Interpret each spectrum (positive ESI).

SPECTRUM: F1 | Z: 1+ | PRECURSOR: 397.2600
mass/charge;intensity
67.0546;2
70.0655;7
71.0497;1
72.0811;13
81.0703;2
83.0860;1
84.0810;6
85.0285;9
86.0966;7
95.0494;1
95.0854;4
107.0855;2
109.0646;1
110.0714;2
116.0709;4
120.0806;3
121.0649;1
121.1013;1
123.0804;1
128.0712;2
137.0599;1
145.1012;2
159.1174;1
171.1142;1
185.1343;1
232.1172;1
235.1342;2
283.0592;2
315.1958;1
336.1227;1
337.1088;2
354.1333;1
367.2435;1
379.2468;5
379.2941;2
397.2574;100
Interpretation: Ranked ion formulas (unconfirmed): C23H33N4O2+ (76% of fragment height). Small ions: 159.1174 C12H15+, 145.1012 C11H13+, 128.0712 C6H10NO2+, 121.1013 C9H13+, 120.0806 C8H10N+, 116.0709 C5H10NO2+, 107.0855 C8H11+, 95.0854 C7H11+, 95.0494 C6H7O+, 86.0966 C5H12N+, 85.0285 C4H5O2+, 84.0810 C5H10N+, 83.0860 C6H11+, 81.0703 C6H9+, 72.0811 C4H10N+, 71.0497 C4H7O+, 70.0655 C4H8N+, 67.0546 C5H7+. Eluted at 2.9 min.

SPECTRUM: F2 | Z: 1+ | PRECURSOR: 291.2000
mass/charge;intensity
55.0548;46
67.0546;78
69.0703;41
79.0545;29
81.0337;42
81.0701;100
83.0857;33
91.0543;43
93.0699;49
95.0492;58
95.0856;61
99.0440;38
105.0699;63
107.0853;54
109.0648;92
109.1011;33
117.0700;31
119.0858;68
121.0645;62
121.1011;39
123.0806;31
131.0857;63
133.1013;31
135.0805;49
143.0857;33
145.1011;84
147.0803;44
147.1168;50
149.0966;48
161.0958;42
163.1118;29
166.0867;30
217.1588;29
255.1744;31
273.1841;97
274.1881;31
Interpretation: Small ions: 91.0543 C7H7+, 83.0857 C6H11+, 81.0701 C6H9+, 81.0337 C5H5O+, 79.0545 C6H7+, 69.0703 C5H9+, 67.0546 C5H7+, 55.0548 C4H7+. Eluted at 2.9 min.

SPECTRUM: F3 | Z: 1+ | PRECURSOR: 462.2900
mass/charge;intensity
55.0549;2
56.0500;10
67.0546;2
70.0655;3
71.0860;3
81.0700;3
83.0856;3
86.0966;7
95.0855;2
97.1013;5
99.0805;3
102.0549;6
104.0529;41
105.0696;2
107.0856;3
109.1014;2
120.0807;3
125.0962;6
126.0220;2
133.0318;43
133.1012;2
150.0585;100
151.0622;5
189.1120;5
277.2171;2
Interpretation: Tentative composition C23H44NO6S+. Estimated probability 0.72. Eluted at 3.0 min.
Annotated peaks: m/z 56.0500 C3H6N+; m/z 86.0966 C5H12N+; m/z 97.1013 C7H13+; m/z 102.0549 C4H8NO2+; m/z 104.0529 C4H10NS+; m/z 125.0962 C8H13O+; m/z 133.0318 C5H9O2S+; m/z 150.0585 C5H12NO2S+; m/z 189.1120 C9H17O4+

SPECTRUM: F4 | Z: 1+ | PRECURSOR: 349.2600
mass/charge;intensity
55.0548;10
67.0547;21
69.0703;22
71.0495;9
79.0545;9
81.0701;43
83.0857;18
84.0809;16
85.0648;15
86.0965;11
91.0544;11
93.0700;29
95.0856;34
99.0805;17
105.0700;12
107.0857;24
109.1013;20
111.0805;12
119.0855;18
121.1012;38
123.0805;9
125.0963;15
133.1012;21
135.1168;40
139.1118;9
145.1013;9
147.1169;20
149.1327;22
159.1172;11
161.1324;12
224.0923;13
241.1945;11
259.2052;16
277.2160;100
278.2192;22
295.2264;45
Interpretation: Ranked ion formulas (unconfirmed): C19H33N4O2+ (95% of fragment height). Small ions: 161.1324 C12H17+, 159.1172 C12H15+, 149.1327 C11H17+, 147.1169 C11H15+, 145.1013 C11H13+, 135.1168 C10H15+, 133.1012 C10H13+, 121.1012 C9H13+, 119.0855 C9H11+, 109.1013 C8H13+, 107.0857 C8H11+, 105.0700 C8H9+, 95.0856 C7H11+, 93.0700 C7H9+, 91.0544 C7H7+, 86.0965 C5H12N+, 84.0809 C5H10N+, 83.0857 C6H11+, 81.0701 C6H9+, 79.0545 C6H7+, 71.0495 C4H7O+, 69.0703 C5H9+, 67.0547 C5H7+, 55.0548 C4H7+. Eluted at 3.0 min.

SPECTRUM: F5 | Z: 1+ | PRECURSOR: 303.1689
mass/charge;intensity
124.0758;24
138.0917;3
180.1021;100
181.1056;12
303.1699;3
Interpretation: Tentative composition C17H23N2O3+. May be an in-source fragment. Estimated probability 0.53. Eluted at 3.0 min.
Annotated peaks: m/z 124.0758 C7H10NO+ loss of C10H13NO2; m/z 180.1021 C10H14NO2+ loss of C7H9NO; m/z 303.1699 precursor

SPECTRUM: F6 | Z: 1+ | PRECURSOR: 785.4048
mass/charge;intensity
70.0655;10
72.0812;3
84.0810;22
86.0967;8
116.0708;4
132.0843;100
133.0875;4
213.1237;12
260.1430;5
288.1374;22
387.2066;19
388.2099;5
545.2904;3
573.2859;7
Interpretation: C38H57N8O8S+; most likely C38H56N8O8S as [M+H]+. No structure assigned. Estimated probability 0.78. Eluted at 3.0 min.
Annotated peaks: m/z 70.0655 C4H8N+; m/z 84.0810 C5H10N+; m/z 86.0967 C5H12N+; m/z 132.0843 C6H14NS+
Possible structures for C38H56N8O8S [M+H]+ (probability): CSCCC(C(=O)NC(CCC(N)=O)C(=O)NC(C(=O)NC(Cc1c[nH]c2ccccc12)C(=O)N1CCCC1C(=O)N1CCCC1C(=O)O)C(C)C)N(C)C (in silico): 10%; other: 90%

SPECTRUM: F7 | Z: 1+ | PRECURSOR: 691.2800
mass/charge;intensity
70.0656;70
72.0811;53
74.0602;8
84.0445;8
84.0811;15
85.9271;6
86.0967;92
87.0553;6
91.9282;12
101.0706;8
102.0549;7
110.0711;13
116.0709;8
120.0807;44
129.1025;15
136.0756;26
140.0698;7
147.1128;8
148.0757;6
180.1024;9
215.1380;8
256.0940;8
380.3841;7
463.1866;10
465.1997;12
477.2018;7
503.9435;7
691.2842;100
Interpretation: Small ions: 147.1128 C6H15N2O2+, 129.1025 C6H13N2O+, 120.0807 C8H10N+, 116.0709 C5H10NO2+, 110.0711 C5H8N3+, 102.0549 C4H8NO2+, 101.0706 C4H9N2O+, 87.0553 C3H7N2O+, 86.0967 C5H12N+, 84.0811 C5H10N+, 84.0445 C4H6NO+, 74.0602 C3H8NO+, 72.0811 C4H10N+, 70.0656 C4H8N+. Eluted at 3.0 min.

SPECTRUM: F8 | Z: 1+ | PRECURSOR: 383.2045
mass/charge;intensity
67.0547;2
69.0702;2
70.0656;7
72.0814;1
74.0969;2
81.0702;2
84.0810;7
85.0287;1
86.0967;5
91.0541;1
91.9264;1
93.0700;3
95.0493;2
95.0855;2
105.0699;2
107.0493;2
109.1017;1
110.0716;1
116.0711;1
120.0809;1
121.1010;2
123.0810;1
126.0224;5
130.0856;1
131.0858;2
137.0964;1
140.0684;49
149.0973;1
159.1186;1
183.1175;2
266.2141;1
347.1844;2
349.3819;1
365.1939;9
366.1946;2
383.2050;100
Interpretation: Mass differences fit H2O to 365.1939. Small ions: 93.0700 C7H9+, 86.0967 C5H12N+, 84.0810 C5H10N+, 70.0656 C4H8N+. Eluted at 3.0 min.

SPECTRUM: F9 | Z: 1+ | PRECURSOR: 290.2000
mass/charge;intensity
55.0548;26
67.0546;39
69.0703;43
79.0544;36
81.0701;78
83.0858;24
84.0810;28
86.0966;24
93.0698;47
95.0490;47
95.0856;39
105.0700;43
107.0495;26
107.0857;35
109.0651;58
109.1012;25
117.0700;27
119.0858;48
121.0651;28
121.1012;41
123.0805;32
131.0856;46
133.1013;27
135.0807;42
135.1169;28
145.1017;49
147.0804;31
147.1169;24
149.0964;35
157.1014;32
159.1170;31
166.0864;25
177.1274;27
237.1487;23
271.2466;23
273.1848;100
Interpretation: Small ions: 109.1012 C8H13+, 95.0856 C7H11+, 86.0966 C5H12N+, 84.0810 C5H10N+, 83.0858 C6H11+, 81.0701 C6H9+, 79.0544 C6H7+, 69.0703 C5H9+, 67.0546 C5H7+, 55.0548 C4H7+. Eluted at 3.0 min.

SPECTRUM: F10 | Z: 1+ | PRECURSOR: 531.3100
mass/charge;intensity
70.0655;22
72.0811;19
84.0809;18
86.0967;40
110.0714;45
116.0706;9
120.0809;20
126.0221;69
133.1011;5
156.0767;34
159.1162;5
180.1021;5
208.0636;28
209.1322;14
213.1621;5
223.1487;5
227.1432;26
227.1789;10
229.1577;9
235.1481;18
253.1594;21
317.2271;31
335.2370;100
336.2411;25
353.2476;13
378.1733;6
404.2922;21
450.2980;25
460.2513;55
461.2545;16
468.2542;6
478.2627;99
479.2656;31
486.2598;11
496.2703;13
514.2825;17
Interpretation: [M+NH4]+ of C26H43NO7S; a weak lead is 7-oxo-taurodeoxycholate, CC(CCC(=O)NCCS(=O)(=O)O)C1CCC2C3C(=O)CC4CC(O)CCC4(C)C3CC(O)C12C or something close to it. Estimated probability 0.51. Eluted at 3.0 min.
Annotated peaks: m/z 70.0655 C4H8N+; m/z 72.0811 C4H10N+; m/z 84.0809 C5H10N+; m/z 86.0967 C5H12N+; m/z 116.0706 C5H10NO2+; m/z 120.0809 C8H10N+; m/z 126.0221 C2H8NO3S+; m/z 133.1011 C10H13+; m/z 159.1162 C12H15+; m/z 180.1021 C10H14NO2+; m/z 208.0636 C7H14NO4S+; m/z 227.1432 C16H19O+; m/z 227.1789 C17H23+; m/z 229.1577 C16H21O+; m/z 404.2922 C25H40O4+•; m/z 450.2980 C26H42O6+•; m/z 460.2513 C26H38NO4S+ loss of H9NO3; m/z 478.2627 C26H40NO5S+ loss of 2 H2O + NH3; m/z 496.2703 C26H42NO6S+ loss of H2O + NH3; m/z 514.2825 C26H44NO7S+ loss of NH3
Possible structures for C26H43NO7S [M+NH4]+ (probability): 7-oxo-taurodeoxycholate, CC(CCC(=O)NCCS(=O)(=O)O)C1CCC2C3C(=O)CC4CC(O)CCC4(C)C3CC(O)C12C: 39%; other: 61%

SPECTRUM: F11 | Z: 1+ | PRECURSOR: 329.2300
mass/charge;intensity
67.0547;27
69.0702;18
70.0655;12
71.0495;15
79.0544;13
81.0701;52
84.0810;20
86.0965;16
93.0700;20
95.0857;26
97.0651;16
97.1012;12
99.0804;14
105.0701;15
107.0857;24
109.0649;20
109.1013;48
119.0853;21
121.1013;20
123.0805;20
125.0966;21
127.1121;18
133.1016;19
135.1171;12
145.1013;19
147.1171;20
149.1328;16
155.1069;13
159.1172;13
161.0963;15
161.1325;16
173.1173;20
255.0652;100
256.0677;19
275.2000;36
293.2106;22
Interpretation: Mass differences fit 2 H2O to 293.2106, 3 H2O to 275.2000. Small ions: 161.1325 C12H17+, 159.1172 C12H15+, 149.1328 C11H17+, 147.1171 C11H15+, 145.1013 C11H13+, 135.1171 C10H15+, 133.1016 C10H13+, 127.1121 C8H15O+, 125.0966 C8H13O+, 121.1013 C9H13+, 119.0853 C9H11+, 109.1013 C8H13+, 107.0857 C8H11+, 105.0701 C8H9+, 97.1012 C7H13+, 97.0651 C6H9O+, 95.0857 C7H11+, 93.0700 C7H9+, 86.0965 C5H12N+, 84.0810 C5H10N+, 81.0701 C6H9+, 79.0544 C6H7+, 71.0495 C4H7O+, 70.0655 C4H8N+, 69.0702 C5H9+, 67.0547 C5H7+. Eluted at 3.0 min.

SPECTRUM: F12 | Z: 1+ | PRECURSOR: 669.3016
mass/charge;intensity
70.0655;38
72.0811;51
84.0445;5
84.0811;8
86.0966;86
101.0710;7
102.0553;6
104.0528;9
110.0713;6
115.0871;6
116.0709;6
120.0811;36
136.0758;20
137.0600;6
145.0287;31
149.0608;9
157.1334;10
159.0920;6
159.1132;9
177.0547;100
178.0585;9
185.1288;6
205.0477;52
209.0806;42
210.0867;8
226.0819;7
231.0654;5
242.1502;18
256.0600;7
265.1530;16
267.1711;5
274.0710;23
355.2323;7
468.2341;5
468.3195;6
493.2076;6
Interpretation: Tentative composition C35H45N2O11+. A better scan would help confirm this. Estimated probability 0.76. Eluted at 3.0 min.
Annotated peaks: m/z 70.0655 C4H8N+; m/z 72.0811 C4H10N+; m/z 84.0445 C4H6NO+; m/z 84.0811 C5H10N+; m/z 86.0966 C5H12N+; m/z 101.0710 C4H9N2O+; m/z 102.0553 C4H8NO2+; m/z 115.0871 C5H11N2O+; m/z 116.0709 C5H10NO2+; m/z 120.0811 C8H10N+; m/z 136.0758 C8H10NO+; m/z 137.0600 C8H9O2+; m/z 145.0287 C9H5O2+; m/z 149.0608 C9H9O2+; m/z 157.1334 C8H17N2O+; m/z 159.0920 C10H11N2+; m/z 159.1132 C7H15N2O2+; m/z 177.0547 C10H9O3+; m/z 185.1288 C9H17N2O2+; m/z 209.0806 C11H13O4+; m/z 231.0654 C13H11O4+; m/z 256.0600 C14H10NO4+; m/z 267.1711 C14H23N2O3+; m/z 274.0710 C14H12NO5+; m/z 355.2323 C16H35O8+; m/z 493.2076 C25H33O10+ loss of C10H12N2O

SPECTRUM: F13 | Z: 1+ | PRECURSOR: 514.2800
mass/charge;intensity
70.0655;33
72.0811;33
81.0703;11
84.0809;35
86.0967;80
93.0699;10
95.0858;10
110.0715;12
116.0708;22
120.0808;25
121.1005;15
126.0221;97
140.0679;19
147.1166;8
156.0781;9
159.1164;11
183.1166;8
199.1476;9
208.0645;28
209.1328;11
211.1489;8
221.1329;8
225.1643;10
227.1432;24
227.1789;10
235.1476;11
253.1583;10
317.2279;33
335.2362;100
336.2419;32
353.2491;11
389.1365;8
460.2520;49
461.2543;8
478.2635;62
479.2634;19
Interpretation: C26H44NO7S+; most likely C26H43NO7S as [M+H]+. No structure assigned. Estimated probability 0.88. Eluted at 3.0 min.
Annotated peaks: m/z 70.0655 C4H8N+; m/z 72.0811 C4H10N+; m/z 81.0703 C6H9+; m/z 84.0809 C5H10N+; m/z 86.0967 C5H12N+; m/z 93.0699 C7H9+; m/z 95.0858 C7H11+; m/z 116.0708 C5H10NO2+; m/z 120.0808 C8H10N+; m/z 121.1005 C9H13+; m/z 126.0221 C2H8NO3S+; m/z 147.1166 C11H15+; m/z 159.1164 C12H15+; m/z 183.1166 C14H15+; m/z 199.1476 C15H19+; m/z 208.0645 C7H14NO4S+; m/z 209.1328 C16H17+; m/z 211.1489 C16H19+; m/z 221.1329 C17H17+; m/z 225.1643 C17H21+; m/z 227.1432 C16H19O+; m/z 227.1789 C17H23+; m/z 235.1476 C18H19+; m/z 253.1583 C18H21O+; m/z 317.2279 C24H29+ loss of C2H15NO7S; m/z 335.2362 C24H31O+ loss of C2H13NO6S; m/z 460.2520 C26H38NO4S+ loss of 3 H2O; m/z 478.2635 C26H40NO5S+ loss of 2 H2O
Possible structures for C26H43NO7S [M+H]+ (probability): CC(CCC(=O)NCCS(=O)(=O)O)C1CCC2C3C(=O)C(O)C4CC(O)CCC4(C)C3CCC12C (in silico): 6%; 7-oxo-taurodeoxycholate, CC(CCC(=O)NCCS(=O)(=O)O)C1CCC2C3C(=O)CC4CC(O)CCC4(C)C3CC(O)C12C: 6%; other: 88%

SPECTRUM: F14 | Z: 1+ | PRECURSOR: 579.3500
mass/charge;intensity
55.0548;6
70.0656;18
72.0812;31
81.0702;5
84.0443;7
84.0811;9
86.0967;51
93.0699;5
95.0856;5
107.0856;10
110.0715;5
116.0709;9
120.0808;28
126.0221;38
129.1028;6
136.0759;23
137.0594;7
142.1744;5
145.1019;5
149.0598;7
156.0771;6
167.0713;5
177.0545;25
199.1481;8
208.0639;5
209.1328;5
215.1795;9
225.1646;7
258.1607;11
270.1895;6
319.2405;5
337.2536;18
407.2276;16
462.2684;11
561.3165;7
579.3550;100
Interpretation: Ranked ion formulas (unconfirmed): C28H47N6O7+ (96% of fragment height). Small ions: 167.0713 C9H11O3+, 145.1019 C11H13+, 136.0759 C8H10NO+, 129.1028 C6H13N2O+, 120.0808 C8H10N+, 116.0709 C5H10NO2+, 107.0856 C8H11+, 95.0856 C7H11+, 93.0699 C7H9+, 86.0967 C5H12N+, 84.0811 C5H10N+, 84.0443 C4H6NO+, 81.0702 C6H9+, 72.0812 C4H10N+, 70.0656 C4H8N+, 55.0548 C4H7+. Eluted at 3.0 min.

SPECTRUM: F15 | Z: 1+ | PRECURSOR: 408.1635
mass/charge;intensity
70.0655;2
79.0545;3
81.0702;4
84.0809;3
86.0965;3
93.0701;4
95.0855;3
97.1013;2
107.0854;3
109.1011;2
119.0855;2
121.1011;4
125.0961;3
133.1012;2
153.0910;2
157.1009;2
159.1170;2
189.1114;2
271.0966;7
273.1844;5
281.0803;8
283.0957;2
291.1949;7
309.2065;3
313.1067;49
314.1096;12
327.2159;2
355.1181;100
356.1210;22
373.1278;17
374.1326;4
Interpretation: C20H26NO8+; most likely C20H22O8 as [M+NH4]+. No structure assigned. Estimated probability 0.72. Eluted at 3.0 min.
Annotated peaks: m/z 121.1011 C9H13+; m/z 271.0966 C16H15O4+ loss of C4H11NO4; m/z 273.1844 C18H25O2+ loss of C2HNO6; m/z 281.0803 C17H13O4+ loss of C3H13NO4; m/z 313.1067 C18H17O5+ loss of C2H9NO3; m/z 355.1181 C20H19O6+ loss of 2 H2O + NH3; m/z 373.1278 C20H21O7+ loss of H2O + NH3
Possible structures for C20H22O8 [M+NH4]+ (probability): COc1cc(CCC(=O)O)cc(-c2cc(CCC(=O)O)cc(OC)c2O)c1O: 43%; COc1ccc(-c2c(C(=O)O)cc(OC)c(OC)c2OC)c(CCC(=O)O)c1: 5%; other: 52%

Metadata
Sample origin: Mus musculus
Mass spectrometer: Q Exactive
Preparation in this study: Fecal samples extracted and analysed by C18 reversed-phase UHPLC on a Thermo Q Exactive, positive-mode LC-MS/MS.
Medium: regular chow diet
Strain: C57BL/6N
Material: feces
Treatment: sleep disruption
Time: day 2 of sleep disruption
Method: C18 RP UHPLC, Q Exactive, positive mode
Latitude and longitude as deposited: 42.06 N, 87.67 W
Title: ONR MouseStudy
Accession: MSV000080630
